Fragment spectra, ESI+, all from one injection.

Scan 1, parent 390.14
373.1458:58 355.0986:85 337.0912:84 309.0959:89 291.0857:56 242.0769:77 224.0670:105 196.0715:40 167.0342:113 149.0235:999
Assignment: Formula: undetermined. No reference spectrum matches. It comes off at 2.5 min.

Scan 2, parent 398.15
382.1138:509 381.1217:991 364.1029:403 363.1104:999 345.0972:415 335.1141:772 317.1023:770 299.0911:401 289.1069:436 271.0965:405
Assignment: Formula: undetermined. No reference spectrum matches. It comes off at 2.5 min.

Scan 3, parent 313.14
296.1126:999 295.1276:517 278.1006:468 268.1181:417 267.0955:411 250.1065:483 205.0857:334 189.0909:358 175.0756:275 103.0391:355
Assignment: By mass alone: 103.0391 C4H7O3+. Formula: undetermined. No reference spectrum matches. It comes off at 2.5 min.

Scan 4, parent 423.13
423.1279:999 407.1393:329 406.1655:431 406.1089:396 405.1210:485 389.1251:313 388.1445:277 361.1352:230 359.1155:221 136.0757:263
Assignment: Formula: undetermined. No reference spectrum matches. It comes off at 2.6 min.

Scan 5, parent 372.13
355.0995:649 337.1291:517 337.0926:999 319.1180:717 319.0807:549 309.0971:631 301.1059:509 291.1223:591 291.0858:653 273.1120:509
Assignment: Formula: undetermined. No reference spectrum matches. It comes off at 2.7 min.

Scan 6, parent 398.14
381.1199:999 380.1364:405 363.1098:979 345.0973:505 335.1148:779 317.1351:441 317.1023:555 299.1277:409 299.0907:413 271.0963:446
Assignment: Likely metal adduct ion. It comes off at 2.7 min.

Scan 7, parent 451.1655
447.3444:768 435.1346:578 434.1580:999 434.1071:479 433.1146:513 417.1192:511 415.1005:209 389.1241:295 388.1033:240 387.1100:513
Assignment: Formula: undetermined. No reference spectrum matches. It comes off at 2.7 min.

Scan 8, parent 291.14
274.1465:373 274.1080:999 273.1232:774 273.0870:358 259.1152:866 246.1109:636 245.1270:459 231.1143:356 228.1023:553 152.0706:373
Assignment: Formula: undetermined. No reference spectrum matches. It comes off at 2.7 min.

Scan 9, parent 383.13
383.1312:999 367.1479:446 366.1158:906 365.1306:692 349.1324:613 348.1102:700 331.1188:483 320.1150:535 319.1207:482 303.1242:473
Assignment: Reads as calcium adduct ion (CaC16H27N2O4S+). It comes off at 2.7 min.

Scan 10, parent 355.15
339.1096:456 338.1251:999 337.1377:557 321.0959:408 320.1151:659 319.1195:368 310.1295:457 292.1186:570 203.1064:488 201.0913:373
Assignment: Formula: undetermined. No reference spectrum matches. It comes off at 2.8 min.

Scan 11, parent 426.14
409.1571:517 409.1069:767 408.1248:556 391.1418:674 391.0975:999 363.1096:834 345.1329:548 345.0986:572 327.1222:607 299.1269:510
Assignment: Formula: undetermined. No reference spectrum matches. It comes off at 2.8 min.

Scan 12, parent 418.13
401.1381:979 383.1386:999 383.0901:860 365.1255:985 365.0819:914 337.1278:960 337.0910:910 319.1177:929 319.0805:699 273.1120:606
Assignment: Formula: undetermined. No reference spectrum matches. It comes off at 2.8 min.

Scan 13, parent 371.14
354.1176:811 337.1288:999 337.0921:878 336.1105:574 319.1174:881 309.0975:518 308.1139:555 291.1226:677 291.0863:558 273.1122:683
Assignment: Reads as calcium adduct ion (CaC13H31O7S+). It comes off at 2.8 min.

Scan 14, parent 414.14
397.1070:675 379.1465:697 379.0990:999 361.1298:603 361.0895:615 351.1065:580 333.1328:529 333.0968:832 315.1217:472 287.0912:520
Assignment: Likely metal adduct ion. It comes off at 2.8 min.

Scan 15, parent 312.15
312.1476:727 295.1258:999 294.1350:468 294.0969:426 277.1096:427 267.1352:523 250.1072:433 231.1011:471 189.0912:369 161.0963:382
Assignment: Formula: undetermined. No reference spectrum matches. It comes off at 2.8 min.

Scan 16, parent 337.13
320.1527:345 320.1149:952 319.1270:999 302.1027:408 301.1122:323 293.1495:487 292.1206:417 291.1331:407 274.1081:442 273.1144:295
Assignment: Formula: undetermined. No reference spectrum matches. It comes off at 2.8 min.

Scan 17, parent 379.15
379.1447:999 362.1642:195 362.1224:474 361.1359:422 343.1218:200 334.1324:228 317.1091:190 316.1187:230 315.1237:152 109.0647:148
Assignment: Formula: undetermined. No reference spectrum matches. It comes off at 2.8 min.

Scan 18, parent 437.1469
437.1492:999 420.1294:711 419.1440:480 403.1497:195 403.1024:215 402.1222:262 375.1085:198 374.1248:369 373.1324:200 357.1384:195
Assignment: Formula: undetermined. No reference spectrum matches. It comes off at 2.9 min.

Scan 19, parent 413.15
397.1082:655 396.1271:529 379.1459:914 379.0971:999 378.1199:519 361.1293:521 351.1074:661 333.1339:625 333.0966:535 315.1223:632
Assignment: Reads as calcium adduct ion (CaC18H30N2O4Cl+). It comes off at 2.9 min.

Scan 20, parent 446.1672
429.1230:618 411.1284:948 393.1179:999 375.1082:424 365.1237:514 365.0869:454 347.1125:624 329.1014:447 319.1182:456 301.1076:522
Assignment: Formula: undetermined. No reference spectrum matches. It comes off at 2.9 min.

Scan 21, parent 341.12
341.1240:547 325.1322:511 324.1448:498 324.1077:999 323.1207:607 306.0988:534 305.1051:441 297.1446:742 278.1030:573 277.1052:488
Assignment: Formula: undetermined. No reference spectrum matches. It comes off at 2.9 min.

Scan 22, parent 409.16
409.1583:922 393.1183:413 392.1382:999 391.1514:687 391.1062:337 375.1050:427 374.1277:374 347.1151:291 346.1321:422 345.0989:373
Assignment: Formula: undetermined. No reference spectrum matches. It comes off at 2.9 min.

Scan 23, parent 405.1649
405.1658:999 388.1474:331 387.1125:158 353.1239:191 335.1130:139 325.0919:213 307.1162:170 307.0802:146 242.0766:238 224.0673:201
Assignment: Formula: undetermined. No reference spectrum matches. It comes off at 3.0 min.

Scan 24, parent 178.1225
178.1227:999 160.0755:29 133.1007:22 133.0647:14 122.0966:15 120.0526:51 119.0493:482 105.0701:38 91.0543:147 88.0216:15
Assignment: By mass alone: 105.0701 C8H9+, 91.0543 C7H7+. Possible markers: 91.0543 (benzyl or tropylium). Formula: undetermined. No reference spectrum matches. It comes off at 3.0 min.

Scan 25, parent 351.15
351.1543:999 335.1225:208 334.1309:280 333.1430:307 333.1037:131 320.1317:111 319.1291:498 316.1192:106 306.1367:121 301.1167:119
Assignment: Formula: undetermined. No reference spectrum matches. It comes off at 3.0 min.

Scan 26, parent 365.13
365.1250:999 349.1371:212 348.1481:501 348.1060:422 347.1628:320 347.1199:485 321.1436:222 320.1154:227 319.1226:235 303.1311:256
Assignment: Likely metal adduct ion. It comes off at 3.0 min.

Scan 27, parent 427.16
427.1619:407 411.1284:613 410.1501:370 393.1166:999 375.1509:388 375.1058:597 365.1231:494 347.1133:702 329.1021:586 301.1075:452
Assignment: Formula: undetermined. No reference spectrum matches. It comes off at 3.0 min.

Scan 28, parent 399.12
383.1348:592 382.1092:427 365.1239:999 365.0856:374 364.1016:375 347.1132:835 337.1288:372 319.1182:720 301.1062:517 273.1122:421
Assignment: Reads as calcium adduct ion (CaC16H25NO8+). It comes off at 3.1 min.

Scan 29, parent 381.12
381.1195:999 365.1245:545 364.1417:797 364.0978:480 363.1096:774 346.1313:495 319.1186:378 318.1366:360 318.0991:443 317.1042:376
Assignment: Likely metal adduct ion. It comes off at 3.1 min.

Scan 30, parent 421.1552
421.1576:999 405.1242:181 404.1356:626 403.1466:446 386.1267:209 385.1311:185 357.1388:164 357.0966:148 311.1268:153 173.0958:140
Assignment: Formula: undetermined. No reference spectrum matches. It comes off at 3.1 min.

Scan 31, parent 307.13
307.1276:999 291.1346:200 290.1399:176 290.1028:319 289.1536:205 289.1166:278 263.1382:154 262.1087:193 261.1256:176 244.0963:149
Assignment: Reads as calcium adduct ion (CaC12H24N2O3Na+). It comes off at 3.1 min.

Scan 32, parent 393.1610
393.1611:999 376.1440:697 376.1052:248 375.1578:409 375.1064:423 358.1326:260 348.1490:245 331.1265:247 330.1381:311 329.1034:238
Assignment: Formula: undetermined. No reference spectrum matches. It comes off at 3.1 min.

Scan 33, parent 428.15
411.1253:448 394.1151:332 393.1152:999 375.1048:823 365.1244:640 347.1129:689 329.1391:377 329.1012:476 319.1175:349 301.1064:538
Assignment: Reads as calcium adduct ion (CaC14H32N2O8S+). It comes off at 3.2 min.

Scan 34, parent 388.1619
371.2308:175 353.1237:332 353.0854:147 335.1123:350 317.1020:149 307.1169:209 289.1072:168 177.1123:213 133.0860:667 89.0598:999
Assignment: By mass alone: 133.0860 C6H13O3+, 89.0598 C4H9O2+. Possible markers: 133.0860 (polyethylene glycol unit), 89.0598 (polyethylene glycol unit). Formula: undetermined. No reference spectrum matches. It comes off at 3.2 min.

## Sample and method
Source given for the study: environmental samples
Acquired on: Q Exactive
Preparation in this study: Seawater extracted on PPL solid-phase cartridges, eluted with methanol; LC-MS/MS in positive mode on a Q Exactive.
Sample: material: seawater dissolved organic matter; method: positive mode; extract: PPL solid-phase extraction
Project: Marine DOM Hawaii K-Bay Survey
Accession: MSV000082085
